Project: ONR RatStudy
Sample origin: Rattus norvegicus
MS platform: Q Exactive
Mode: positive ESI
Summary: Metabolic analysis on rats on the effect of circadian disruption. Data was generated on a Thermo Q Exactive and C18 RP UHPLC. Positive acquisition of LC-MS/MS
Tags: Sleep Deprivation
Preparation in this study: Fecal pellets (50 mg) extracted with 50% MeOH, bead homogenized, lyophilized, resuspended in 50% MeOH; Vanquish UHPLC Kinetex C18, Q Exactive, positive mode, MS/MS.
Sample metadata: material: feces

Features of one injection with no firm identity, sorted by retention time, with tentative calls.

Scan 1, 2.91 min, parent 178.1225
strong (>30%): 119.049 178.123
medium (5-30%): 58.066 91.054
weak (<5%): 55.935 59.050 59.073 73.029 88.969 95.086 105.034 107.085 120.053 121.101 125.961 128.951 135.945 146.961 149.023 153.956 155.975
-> [M]+ of C11H16NO; best candidate, uncertain: trimethyl(phenacyl)azanium, C[N+](C)(C)CC(=O)c1ccccc1.
Annotated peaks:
178.123 = precursor
119.049 = C8H7O+ (C3H9N lost)
91.054 = C7H7+ (C4H9NO lost)
59.050 = C3H7O+ (C8H9N lost)
58.066 = C3H8N+ (C8H8O lost)
Structure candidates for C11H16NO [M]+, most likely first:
trimethyl(phenacyl)azanium, C[N+](C)(C)CC(=O)c1ccccc1: 63%
none of these: 37%

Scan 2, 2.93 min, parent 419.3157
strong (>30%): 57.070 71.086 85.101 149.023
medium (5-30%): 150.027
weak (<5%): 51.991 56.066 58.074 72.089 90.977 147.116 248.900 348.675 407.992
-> Ion C26H43O4+, likely [M+H]+ of C26H42O4; structure open. Class: Benzene and substituted derivatives.
Annotated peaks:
149.023 = C8H5O3+
85.101 = C6H13+
71.086 = C5H11+
57.070 = C4H9+
Structure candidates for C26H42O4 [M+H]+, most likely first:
Diisononyl phthalate, CC(C)CCCCCCOC(=O)c1ccccc1C(=O)OCCCCCCC(C)C: 30%
Bis(3,5,5-trimethylhexyl) phthalate, CC(CCOC(=O)c1ccccc1C(=O)OCCC(C)CC(C)(C)C)CC(C)(C)C: 5%
bis(2,4-dimethylheptyl) benzene-1,2-dicarboxylate, CCCC(C)CC(C)COC(=O)c1ccccc1C(=O)OCC(C)CC(C)CCC: 3%
none of these: 62%

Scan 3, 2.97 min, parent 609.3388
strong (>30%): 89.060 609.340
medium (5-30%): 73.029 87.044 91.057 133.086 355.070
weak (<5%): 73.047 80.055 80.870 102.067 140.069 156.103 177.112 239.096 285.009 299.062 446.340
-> Likely Cc1cc(CCC(=O)OCCOCCOCCOC(=O)CCc2cc(C)c(O)c(C(C)(C)C)c2)cc(C(C)(C)C)c1O (C34H50O8, [M+Na]+). This ion alone may not settle the call.
Annotated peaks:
609.340 = precursor
446.340 = C28H46O4+•
87.044 = C4H7O2+
73.029 = C3H5O2+

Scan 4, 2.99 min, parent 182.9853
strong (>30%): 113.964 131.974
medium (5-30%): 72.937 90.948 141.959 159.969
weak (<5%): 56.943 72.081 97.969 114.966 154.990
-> Likely inorganic or metal-containing ion.

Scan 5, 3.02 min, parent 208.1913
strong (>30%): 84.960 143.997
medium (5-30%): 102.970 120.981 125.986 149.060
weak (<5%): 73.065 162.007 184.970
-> Best ion formula, uncertain: C10H26NO3+. The call may need more than this one scan. Some main peaks are unassigned, so the spectrum may be mixed.

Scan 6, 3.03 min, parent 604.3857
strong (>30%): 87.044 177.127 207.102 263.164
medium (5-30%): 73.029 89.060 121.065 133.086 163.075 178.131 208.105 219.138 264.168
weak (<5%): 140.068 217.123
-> Likely Cc1cc(CCC(=O)OCCOCCOCCOC(=O)CCc2cc(C)c(O)c(C(C)(C)C)c2)cc(C(C)(C)C)c1O (C34H50O8, [M+NH4]+). Class: Benzene and substituted derivatives.
Annotated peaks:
263.164 = C16H23O3+
219.138 = C14H19O2+
207.102 = C12H15O3+
177.127 = C12H17O+
163.075 = C10H11O2+
121.065 = C8H9O+
87.044 = C4H7O2+
73.029 = C3H5O2+
Structure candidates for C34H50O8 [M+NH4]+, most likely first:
Cc1cc(CCC(=O)OCCOCCOCCOC(=O)CCc2cc(C)c(O)c(C(C)(C)C)c2)cc(C(C)(C)C)c1O: 85%
none of these: 15%

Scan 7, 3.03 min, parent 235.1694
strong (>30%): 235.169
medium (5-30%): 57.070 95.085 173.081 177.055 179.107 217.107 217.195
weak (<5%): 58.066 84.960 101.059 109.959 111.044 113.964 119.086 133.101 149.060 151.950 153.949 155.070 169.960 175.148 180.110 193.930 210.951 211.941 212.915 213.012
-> Ion C15H23O2+, likely [M+H]+ of C15H22O2; structure open.

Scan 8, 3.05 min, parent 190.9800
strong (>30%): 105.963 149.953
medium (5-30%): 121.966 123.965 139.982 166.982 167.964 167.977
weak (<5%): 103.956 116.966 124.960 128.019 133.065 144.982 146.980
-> Likely inorganic or metal-containing ion.
